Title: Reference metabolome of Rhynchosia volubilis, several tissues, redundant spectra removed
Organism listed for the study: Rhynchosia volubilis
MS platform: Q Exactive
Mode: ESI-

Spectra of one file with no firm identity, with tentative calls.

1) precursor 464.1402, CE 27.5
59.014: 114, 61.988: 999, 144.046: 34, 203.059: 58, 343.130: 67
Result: By mass alone: 59.014 C2H3O2-. No formula scored well. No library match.

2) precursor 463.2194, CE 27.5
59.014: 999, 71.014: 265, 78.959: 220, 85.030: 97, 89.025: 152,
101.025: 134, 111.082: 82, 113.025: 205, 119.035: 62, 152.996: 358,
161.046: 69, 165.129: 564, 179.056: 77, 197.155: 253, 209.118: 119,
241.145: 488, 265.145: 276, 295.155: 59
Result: Best ion formula, uncertain: C21H35O11-. (p = 0.63).
Fragment ions: 59.014 C2H3O2-; 71.014 C3H3O2-; 85.030 C4H5O2-; 89.025 C3H5O3-; 101.025 C4H5O3-; 111.082 C7H11O-; 113.025 C5H5O3-; 119.035 C4H7O4-; 161.046 C6H9O5-; 165.129 C11H17O-; 179.056 C6H11O6-; 197.155 C12H21O2-; 209.118 C12H17O3-; 241.145 C13H21O4-; 265.145 C15H21O4-; 295.155 C16H23O5-

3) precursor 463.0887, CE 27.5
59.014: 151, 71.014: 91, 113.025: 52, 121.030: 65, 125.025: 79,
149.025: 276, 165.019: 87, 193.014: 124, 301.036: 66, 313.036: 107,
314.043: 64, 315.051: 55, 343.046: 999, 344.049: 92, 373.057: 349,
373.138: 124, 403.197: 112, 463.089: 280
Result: Tentatively O=c1cc(-c2cc(O)c(O)c(O)c2)oc2cc(O)c(C3OC(CO)C(O)C(O)C3O)c(O)c12 or a related isomer (C21H20O12, [M-H]-). Class: Flavonoids. (p = 0.51).
Fragment ions: 59.014 C2H3O2-; 71.014 C3H3O2-; 113.025 C5H5O3-; 121.030 C7H5O2-; 125.025 C6H5O3-; 149.025 C8H5O3-; 165.019 C8H5O4-; 193.014 C9H5O5-; 301.036 C15H9O7-; 313.036 C16H9O7-; 315.051 C16H11O7-; 343.046 C17H11O8-; 373.057 C18H13O9-; 463.089 C21H19O12- precursor

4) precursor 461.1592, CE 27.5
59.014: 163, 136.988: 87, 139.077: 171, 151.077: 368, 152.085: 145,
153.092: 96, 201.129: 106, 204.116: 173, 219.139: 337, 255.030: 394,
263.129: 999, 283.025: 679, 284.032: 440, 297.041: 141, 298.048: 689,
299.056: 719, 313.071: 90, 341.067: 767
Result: By mass alone: 153.092 C9H13O2-, 151.077 C9H11O2-, 139.077 C8H11O2-, 59.014 C2H3O2-. No formula scored well. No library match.

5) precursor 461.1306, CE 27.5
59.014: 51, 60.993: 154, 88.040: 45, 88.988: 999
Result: Best ion formula, uncertain: C19H25O13-. (p = 0.78).
Fragment ions: 59.014 C2H3O2-; 60.993 CHO3-; 88.988 C2HO4-

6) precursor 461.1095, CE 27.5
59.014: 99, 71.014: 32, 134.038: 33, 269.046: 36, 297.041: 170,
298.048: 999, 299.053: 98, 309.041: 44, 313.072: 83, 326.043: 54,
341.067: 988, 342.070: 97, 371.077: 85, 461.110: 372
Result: Likely Swertiajaponin, COc1cc2oc(-c3ccc(O)c(O)c3)cc(=O)c2c(O)c1C1OC(CO)C(O)C(O)C1O or a close isomer (C22H22O11, [M-H]-). Class: Flavonoids. (p = 0.78).
Fragment ions: 59.014 C2H3O2-; 297.041 C16H9O6-; 298.048 C16H10O6-•; 309.041 C17H9O6-; 313.072 C17H13O6-; 341.067 C18H13O7-; 371.077 C19H15O8-; 461.110 C22H21O11- precursor

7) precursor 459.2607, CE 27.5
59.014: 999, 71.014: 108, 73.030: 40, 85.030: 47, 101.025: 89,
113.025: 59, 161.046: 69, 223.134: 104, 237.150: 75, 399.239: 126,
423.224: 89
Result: Neutral losses: C2H4O2 to 399.239. Formula candidates: C23H39O9- 0.84. If right, neutral C23H40O9, [M-H]-. Assuming C23H39O9-: assigned ions: 399.239 C21H35O7-, 237.150 C14H21O3-, 223.134 C13H19O3-, 161.046 C6H9O5-, 113.025 C5H5O3-, 101.025 C4H5O3-, 85.030 C4H5O2-, 73.030 C3H5O2-, 71.014 C3H3O2-, 59.014 C2H3O2-. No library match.

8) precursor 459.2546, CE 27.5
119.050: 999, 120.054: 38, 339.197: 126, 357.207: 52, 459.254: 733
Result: Likely formula C30H36O4 ([M-H]-, ion C30H35O4-). (p = 0.87).
Ranked candidates for C30H36O4 [M-H]-: CC(C)=CCCC(C)=CCc1c(O)c(CC=C(C)C)cc(C(=O)C=Cc2ccc(O)cc2)c1O 12%; CC(C)=CCCC(C)=CCCC(C)=CCc1c(O)ccc(C(=O)C=Cc2ccc(O)cc2)c1O 9%; Munchiwarin, CC(C)=CCC1=CC(=C(O)C=Cc2ccc(O)cc2)C(=O)C(CC=C(C)C)(CC=C(C)C)C1=O 8%; CC(C)=CCCC(C)=CCc1cc(C(=O)C=Cc2ccc(O)cc2)c(O)c(CC=C(C)C)c1O 8%; other 63%
Fragment ions: 119.050 C8H7O-; 339.197 C22H27O3-; 357.207 C22H29O4-; 459.254 C30H35O4- precursor

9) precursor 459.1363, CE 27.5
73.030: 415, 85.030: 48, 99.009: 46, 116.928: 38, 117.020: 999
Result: Best ion formula, uncertain: C16H27O15-. (p = 0.76).
Fragment ions: 73.030 C3H5O2-; 85.030 C4H5O2-; 99.009 C4H3O3-; 117.020 C4H5O4-

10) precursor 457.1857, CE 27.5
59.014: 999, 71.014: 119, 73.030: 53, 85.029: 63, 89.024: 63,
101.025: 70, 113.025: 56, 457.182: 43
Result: By mass alone: 113.025 C5H5O3-, 101.025 C4H5O3-, 89.024 C3H5O3-, 85.029 C4H5O2-, 73.030 C3H5O2-, 71.014 C3H3O2-, 59.014 C2H3O2-. No formula scored well. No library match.

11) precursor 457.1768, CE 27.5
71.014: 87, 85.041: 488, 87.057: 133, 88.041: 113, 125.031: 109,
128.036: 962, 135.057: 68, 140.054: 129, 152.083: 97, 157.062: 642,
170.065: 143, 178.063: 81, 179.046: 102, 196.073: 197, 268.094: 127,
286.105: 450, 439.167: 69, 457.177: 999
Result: Formula candidates: C19H29N4O7S- 0.69. If right, neutral C19H30N4O7S, [M-H]-. Assuming C19H29N4O7S-: assigned ions: 439.167 C19H27N4O6S-, 286.105 C11H16N3O6-, 268.094 C11H14N3O5-, 196.073 C8H10N3O3-, 179.046 C8H7N2O3-, 178.063 C8H8N3O2-, 170.065 C8H12NOS-, 157.062 C6H9N2O3-, 152.083 C7H10N3O-, 140.054 C7H10NS-, 135.057 C7H7N2O-, 128.036 C5H6NO3-, 88.041 C3H6NO2-, 87.057 C3H7N2O-, 85.041 C3H5N2O-, 71.014 C3H3O2-. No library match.

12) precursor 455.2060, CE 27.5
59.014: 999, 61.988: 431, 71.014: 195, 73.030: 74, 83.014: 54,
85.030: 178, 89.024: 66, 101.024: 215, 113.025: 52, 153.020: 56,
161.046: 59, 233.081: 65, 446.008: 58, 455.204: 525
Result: By mass alone: 161.046 C6H9O5-, 113.025 C5H5O3-, 101.024 C4H5O3-, 89.024 C3H5O3-, 85.030 C4H5O2-, 83.014 C4H3O2-, 73.030 C3H5O2-, 71.014 C3H3O2-, 59.014 C2H3O2-. No formula scored well. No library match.

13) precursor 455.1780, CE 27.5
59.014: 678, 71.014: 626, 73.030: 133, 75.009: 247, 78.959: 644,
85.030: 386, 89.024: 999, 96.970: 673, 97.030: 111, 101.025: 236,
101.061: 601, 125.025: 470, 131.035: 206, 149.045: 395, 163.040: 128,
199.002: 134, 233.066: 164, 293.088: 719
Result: By mass alone: 149.045 C5H9O5-, 131.035 C5H7O4-, 125.025 C6H5O3-, 101.061 C5H9O2-, 101.025 C4H5O3-, 97.030 C5H5O2-, 89.024 C3H5O3-, 85.030 C4H5O2-, 75.009 C2H3O3-, 73.030 C3H5O2-, 71.014 C3H3O2-, 59.014 C2H3O2-. No formula scored well. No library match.

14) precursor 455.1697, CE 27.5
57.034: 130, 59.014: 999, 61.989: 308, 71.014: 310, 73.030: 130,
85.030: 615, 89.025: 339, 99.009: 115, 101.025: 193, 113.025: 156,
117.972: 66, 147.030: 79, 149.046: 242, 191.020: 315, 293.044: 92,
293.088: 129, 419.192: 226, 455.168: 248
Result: By mass alone: 149.046 C5H9O5-, 147.030 C5H7O5-, 113.025 C5H5O3-, 101.025 C4H5O3-, 99.009 C4H3O3-, 89.025 C3H5O3-, 85.030 C4H5O2-, 73.030 C3H5O2-, 71.014 C3H3O2-, 59.014 C2H3O2-, 57.034 C3H5O-. No formula scored well. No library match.

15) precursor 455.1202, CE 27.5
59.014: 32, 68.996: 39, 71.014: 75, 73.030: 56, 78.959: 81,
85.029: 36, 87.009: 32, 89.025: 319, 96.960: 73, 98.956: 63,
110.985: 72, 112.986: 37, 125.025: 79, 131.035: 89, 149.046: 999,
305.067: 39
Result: Best ion formula, uncertain: C20H23O12-. (p = 0.51).
Fragment ions: 71.014 C3H3O2-; 73.030 C3H5O2-; 89.025 C3H5O3-; 125.025 C6H5O3-; 131.035 C5H7O4-; 149.046 C5H9O5-

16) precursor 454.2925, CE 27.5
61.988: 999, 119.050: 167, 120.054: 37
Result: Formula candidates: C23H40N3O6- 0.76. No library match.

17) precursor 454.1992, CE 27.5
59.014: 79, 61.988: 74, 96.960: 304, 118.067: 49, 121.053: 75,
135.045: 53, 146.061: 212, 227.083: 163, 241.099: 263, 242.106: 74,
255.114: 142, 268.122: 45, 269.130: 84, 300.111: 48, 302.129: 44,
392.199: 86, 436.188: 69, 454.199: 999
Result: Neutral losses: H2O to 436.188. By mass alone: 118.067 C8H8N-, 59.014 C2H3O2-. No formula scored well. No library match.

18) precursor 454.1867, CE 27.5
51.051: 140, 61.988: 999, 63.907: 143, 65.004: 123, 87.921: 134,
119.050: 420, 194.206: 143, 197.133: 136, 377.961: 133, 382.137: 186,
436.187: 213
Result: By mass alone: 119.050 C8H7O-. Formula candidates: C25H28NO7- 0.13. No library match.

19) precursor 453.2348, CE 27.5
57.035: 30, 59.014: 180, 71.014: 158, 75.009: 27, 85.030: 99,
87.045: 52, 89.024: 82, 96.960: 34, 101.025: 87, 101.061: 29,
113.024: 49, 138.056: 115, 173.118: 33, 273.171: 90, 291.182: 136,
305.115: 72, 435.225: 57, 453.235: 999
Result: Likely formula C20H38O11 ([M-H]-, ion C20H37O11-). (p = 0.75).
Ranked candidates for C20H38O11 [M-H]-: CCCCCCCCOC1OC(CO)C(OC2OC(CO)C(O)C(O)C2O)C(O)C1O 14%; CCCCCOC1OC(CO)C(OC2OC(CO)C(O)C(O)C2O)C(O)C1OCCC 6%; CCCCCCCCOC1OC(C(O)COC2OC(C(O)CO)C(O)C2O)C(O)C1O 5%; CCCCCCCCOC1OC(COC2OC(C(O)CO)C(O)C2O)C(O)C(O)C1O 5%; other 70%
Fragment ions: 57.035 C3H5O-; 59.014 C2H3O2-; 71.014 C3H3O2-; 75.009 C2H3O3-; 85.030 C4H5O2-; 87.045 C4H7O2-; 89.024 C3H5O3-; 101.025 C4H5O3-; 101.061 C5H9O2-; 113.024 C5H5O3-; 173.118 C9H17O3-; 273.171 C14H25O5-; 291.182 C14H27O6-; 435.225 C20H35O10-; 453.235 C20H37O11- precursor

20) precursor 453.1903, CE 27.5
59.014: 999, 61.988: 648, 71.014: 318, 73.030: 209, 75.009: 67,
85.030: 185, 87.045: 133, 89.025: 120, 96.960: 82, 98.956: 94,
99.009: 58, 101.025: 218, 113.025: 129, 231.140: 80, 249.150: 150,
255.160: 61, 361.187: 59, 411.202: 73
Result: By mass alone: 113.025 C5H5O3-, 101.025 C4H5O3-, 99.009 C4H3O3-, 89.025 C3H5O3-, 87.045 C4H7O2-, 85.030 C4H5O2-, 75.009 C2H3O3-, 73.030 C3H5O2-, 71.014 C3H3O2-, 59.014 C2H3O2-. Formula candidates: C18H33N2O9S- 0.09. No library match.

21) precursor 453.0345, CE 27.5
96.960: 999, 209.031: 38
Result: Reads as inorganic or metal-containing ion. (p = 0.80)

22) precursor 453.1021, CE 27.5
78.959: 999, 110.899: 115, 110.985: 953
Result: Likely formula C13H27O15P ([M-H]-, ion C13H26O15P-). (p = 0.79).
Fragment ions: 78.959 O3P-; 110.985 CH4O4P-

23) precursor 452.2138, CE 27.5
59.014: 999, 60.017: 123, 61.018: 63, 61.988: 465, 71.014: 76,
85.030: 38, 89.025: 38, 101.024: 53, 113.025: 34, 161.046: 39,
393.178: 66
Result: Best ion formula, uncertain: C19H34NO11-. (p = 0.51).
Fragment ions: 59.014 C2H3O2-; 71.014 C3H3O2-; 101.024 C4H5O3-; 393.178 C17H29O10-

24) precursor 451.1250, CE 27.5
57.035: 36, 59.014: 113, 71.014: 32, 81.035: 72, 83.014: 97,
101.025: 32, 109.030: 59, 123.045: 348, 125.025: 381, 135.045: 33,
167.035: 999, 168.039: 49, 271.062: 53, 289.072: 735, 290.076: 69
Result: Tentatively Sieboldin, O=C(CCc1ccc(O)c(O)c1)c1c(O)cc(OC2OC(CO)C(O)C(O)C2O)cc1O or a related isomer (C21H24O11, [M-H]-). Class: Flavonoids. (p = 0.52).
Fragment ions: 59.014 C2H3O2-; 81.035 C5H5O-; 83.014 C4H3O2-; 109.030 C6H5O2-; 123.045 C7H7O2-; 125.025 C6H5O3-; 167.035 C8H7O4-; 271.062 C15H11O5-; 289.072 C15H13O6-

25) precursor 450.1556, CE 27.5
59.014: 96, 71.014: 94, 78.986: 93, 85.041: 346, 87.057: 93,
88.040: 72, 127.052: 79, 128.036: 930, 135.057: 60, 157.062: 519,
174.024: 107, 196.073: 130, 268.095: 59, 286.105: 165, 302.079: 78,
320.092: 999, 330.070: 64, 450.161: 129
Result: By mass alone: 157.062 C6H9N2O3-, 128.036 C5H6NO3-, 127.052 C5H7N2O2-, 88.040 C3H6NO2-, 87.057 C3H7N2O-, 85.041 C3H5N2O-, 71.014 C3H3O2-, 59.014 C2H3O2-. Formula candidates: C17H28N3O9S- 0.35. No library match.
